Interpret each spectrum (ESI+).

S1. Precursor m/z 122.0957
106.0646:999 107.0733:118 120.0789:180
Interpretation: Tentatively N,N-Dimethylaniline, CN(C)c1ccccc1 (C8H11N, [M+H]+). Likely class: Pyridines and derivatives. Estimated probability 0.58. Eluted at 24.4 min.
Ranked candidates for C8H11N [M+H]+: N,N-Dimethylaniline, CN(C)c1ccccc1, p=0.58 | 2,4,6-Trimethylpyridine, Cc1cc(C)nc(C)c1, p=0.05 | none of these, p=0.37
Peak formulas, by exact mass: 106.0646 C7H8N+ loss of CH4 | 107.0733 C7H9N+•

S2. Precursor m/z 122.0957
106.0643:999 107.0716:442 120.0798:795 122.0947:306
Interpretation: Tentatively N,N-Dimethylaniline, CN(C)c1ccccc1 (C8H11N, [M+H]+). Estimated probability 0.58. Eluted at 24.5 min.
Ranked candidates for C8H11N [M+H]+: N,N-Dimethylaniline, CN(C)c1ccccc1, p=0.58 | 2,4,6-Trimethylpyridine, Cc1cc(C)nc(C)c1, p=0.05 | none of these, p=0.37
Peak formulas, by exact mass: 106.0643 C7H8N+ loss of CH4 | 107.0716 C7H9N+• | 122.0947 precursor

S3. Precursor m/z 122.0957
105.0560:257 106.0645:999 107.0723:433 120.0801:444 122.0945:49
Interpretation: Tentatively N,N-Dimethylaniline, CN(C)c1ccccc1 (C8H11N, [M+H]+). Estimated probability 0.58. Eluted at 24.5 min.
Ranked candidates for C8H11N [M+H]+: N,N-Dimethylaniline, CN(C)c1ccccc1, p=0.58 | 2,4,6-Trimethylpyridine, Cc1cc(C)nc(C)c1, p=0.05 | none of these, p=0.37
Peak formulas, by exact mass: 106.0645 C7H8N+ loss of CH4 | 107.0723 C7H9N+•

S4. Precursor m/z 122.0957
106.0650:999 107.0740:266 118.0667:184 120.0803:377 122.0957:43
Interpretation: Tentatively N,N-Dimethylaniline, CN(C)c1ccccc1 (C8H11N, [M+H]+). Likely class: Pyridines and derivatives. Estimated probability 0.57. Eluted at 24.6 min.
Ranked candidates for C8H11N [M+H]+: N,N-Dimethylaniline, CN(C)c1ccccc1, p=0.57 | 2,4,6-Trimethylpyridine, Cc1cc(C)nc(C)c1, p=0.05 | none of these, p=0.38
Peak formulas, by exact mass: 106.0650 C7H8N+ loss of CH4 | 122.0957 precursor

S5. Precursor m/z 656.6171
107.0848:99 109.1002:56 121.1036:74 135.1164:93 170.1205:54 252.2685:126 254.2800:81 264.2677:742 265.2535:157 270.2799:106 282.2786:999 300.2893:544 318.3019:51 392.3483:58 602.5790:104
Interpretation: A weak lead: Cer 40:0;O4, C40H81NO5, [M+H]+. Estimated probability 0.52. Eluted at 24.7 min.
Peak formulas, by exact mass: 107.0848 C8H11+ | 109.1002 C8H13+ | 135.1164 C10H15+ | 252.2685 C17H34N+ | 264.2677 C18H34N+ | 282.2786 C18H36NO+ | 300.2893 C18H38NO2+

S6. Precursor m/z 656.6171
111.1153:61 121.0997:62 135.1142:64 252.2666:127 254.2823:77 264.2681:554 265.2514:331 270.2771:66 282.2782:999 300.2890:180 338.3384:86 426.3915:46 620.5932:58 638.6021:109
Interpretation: A weak lead: Cer 40:0;O4, C40H81NO5, [M+H]+. Estimated probability 0.53. Eluted at 24.7 min.
Peak formulas, by exact mass: 252.2666 C17H34N+ | 254.2823 C17H36N+ | 264.2681 C18H34N+ | 265.2514 C18H33O+ | 270.2771 C17H36NO+ | 282.2782 C18H36NO+ | 300.2890 C18H38NO2+ | 426.3915 C26H52NO3+ | 620.5932 C40H78NO3+ loss of 2 H2O | 638.6021 C40H80NO4+ loss of H2O

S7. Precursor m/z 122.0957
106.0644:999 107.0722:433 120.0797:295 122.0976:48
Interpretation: Tentatively N,N-Dimethylaniline, CN(C)c1ccccc1 (C8H11N, [M+H]+). Likely class: Pyridines and derivatives. Estimated probability 0.59. Eluted at 24.7 min.
Ranked candidates for C8H11N [M+H]+: N,N-Dimethylaniline, CN(C)c1ccccc1, p=0.59 | 2,4,6-Trimethylpyridine, Cc1cc(C)nc(C)c1, p=0.05 | none of these, p=0.36
Peak formulas, by exact mass: 106.0644 C7H8N+ loss of CH4 | 107.0722 C7H9N+•

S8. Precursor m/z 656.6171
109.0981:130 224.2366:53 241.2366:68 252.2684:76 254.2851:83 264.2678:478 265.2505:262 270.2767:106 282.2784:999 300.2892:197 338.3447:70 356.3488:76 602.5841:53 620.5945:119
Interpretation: A weak lead: Cer 40:0;O4, C40H81NO5, [M+H]+. Estimated probability 0.52. Eluted at 24.7 min.
Peak formulas, by exact mass: 224.2366 C15H30N+ | 252.2684 C17H34N+ | 264.2678 C18H34N+ | 265.2505 C18H33O+ | 270.2767 C17H36NO+ | 282.2784 C18H36NO+ | 300.2892 C18H38NO2+ | 602.5841 C40H76NO2+ loss of 3 H2O | 620.5945 C40H78NO3+ loss of 2 H2O

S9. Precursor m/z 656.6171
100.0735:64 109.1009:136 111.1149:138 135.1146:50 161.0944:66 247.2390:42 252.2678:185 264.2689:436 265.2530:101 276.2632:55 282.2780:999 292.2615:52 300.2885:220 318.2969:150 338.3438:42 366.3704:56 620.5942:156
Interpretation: A weak lead: Cer 40:0;O4, C40H81NO5, [M+H]+. Estimated probability 0.52. Eluted at 24.7 min.
Peak formulas, by exact mass: 109.1009 C8H13+ | 252.2678 C17H34N+ | 264.2689 C18H34N+ | 265.2530 C18H33O+ | 282.2780 C18H36NO+ | 292.2615 C19H34NO+ | 300.2885 C18H38NO2+ | 366.3704 C24H48NO+ | 620.5942 C40H78NO3+ loss of 2 H2O

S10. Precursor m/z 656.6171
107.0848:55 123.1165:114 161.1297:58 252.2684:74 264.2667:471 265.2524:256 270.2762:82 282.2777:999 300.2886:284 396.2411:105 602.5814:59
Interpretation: A weak lead: Cer 40:0;O4, C40H81NO5, [M+H]+. Estimated probability 0.51. Eluted at 24.8 min.
Peak formulas, by exact mass: 107.0848 C8H11+ | 123.1165 C9H15+ | 252.2684 C17H34N+ | 264.2667 C18H34N+ | 265.2524 C18H33O+ | 282.2777 C18H36NO+ | 300.2886 C18H38NO2+ | 602.5814 C40H76NO2+ loss of 3 H2O

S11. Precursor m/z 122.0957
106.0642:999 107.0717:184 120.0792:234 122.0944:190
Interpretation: Tentatively N,N-Dimethylaniline, CN(C)c1ccccc1 (C8H11N, [M+H]+). Likely class: Pyridines and derivatives. Estimated probability 0.58. Eluted at 24.8 min.
Ranked candidates for C8H11N [M+H]+: N,N-Dimethylaniline, CN(C)c1ccccc1, p=0.58 | 2,4,6-Trimethylpyridine, Cc1cc(C)nc(C)c1, p=0.05 | none of these, p=0.37
Peak formulas, by exact mass: 106.0642 C7H8N+ loss of CH4 | 107.0717 C7H9N+•

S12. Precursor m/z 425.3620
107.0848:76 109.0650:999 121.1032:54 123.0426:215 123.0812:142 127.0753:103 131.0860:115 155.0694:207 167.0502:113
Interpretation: Likely DINCH, CC(C)CCCCCCOC(=O)C1CCCCC1C(=O)OCCCCCCC(C)C or a close isomer (C26H48O4, [M+H]+). Likely class: Fatty Acyls. Estimated probability 0.86. Eluted at 24.9 min.
Ranked candidates for C26H48O4 [M+H]+: DINCH, CC(C)CCCCCCOC(=O)C1CCCCC1C(=O)OCCCCCCC(C)C, p=0.37 | bis(2,6-dimethylheptyl) cyclohexane-1,2-dicarboxylate, CC(C)CCCC(C)COC(=O)C1CCCCC1C(=O)OCC(C)CCCC(C)C, p=0.03 | none of these, p=0.60
Peak formulas, by exact mass: 107.0848 C8H11+ | 109.0650 C7H9O+ | 127.0753 C7H11O2+ | 131.0860 C10H11+ | 155.0694 C8H11O3+

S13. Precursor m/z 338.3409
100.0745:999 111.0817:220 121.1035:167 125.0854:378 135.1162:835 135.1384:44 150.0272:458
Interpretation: Tentative composition C22H44NO+. Estimated probability 0.66. Eluted at 24.9 min.
Peak formulas, by exact mass: 100.0745 C5H10NO+ | 135.1162 C10H15+

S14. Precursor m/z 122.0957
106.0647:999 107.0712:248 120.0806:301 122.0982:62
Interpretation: Tentatively N,N-Dimethylaniline, CN(C)c1ccccc1 (C8H11N, [M+H]+). Estimated probability 0.58. Eluted at 25.0 min.
Ranked candidates for C8H11N [M+H]+: N,N-Dimethylaniline, CN(C)c1ccccc1, p=0.58 | 2,4,6-Trimethylpyridine, Cc1cc(C)nc(C)c1, p=0.05 | none of these, p=0.37
Peak formulas, by exact mass: 106.0647 C7H8N+ loss of CH4

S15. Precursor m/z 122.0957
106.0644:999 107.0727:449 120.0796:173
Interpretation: Tentatively N,N-Dimethylaniline, CN(C)c1ccccc1 (C8H11N, [M+H]+). Likely class: Pyridines and derivatives. Estimated probability 0.59. Eluted at 25.1 min.
Ranked candidates for C8H11N [M+H]+: N,N-Dimethylaniline, CN(C)c1ccccc1, p=0.59 | 2,4,6-Trimethylpyridine, Cc1cc(C)nc(C)c1, p=0.05 | none of these, p=0.36
Peak formulas, by exact mass: 106.0644 C7H8N+ loss of CH4 | 107.0727 C7H9N+•

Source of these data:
Organism: Oldenlandia diffusa
Acquired on: 6545 Q-TOF LC/MS
Study design: Herbal medicine extract of Oldenlandia diffusa (BHSSC) was prepared with 50% ethanol and profiled by LC-Q-TOF in positive ion mode. Five replicate data-dependent acquisition runs are provided with no comparison groups.
Preparation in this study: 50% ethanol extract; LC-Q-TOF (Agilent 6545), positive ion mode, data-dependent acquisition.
Run details: material: herbal medicine (traditional Chinese medicine) extract; extract: 50% ethanol
Project: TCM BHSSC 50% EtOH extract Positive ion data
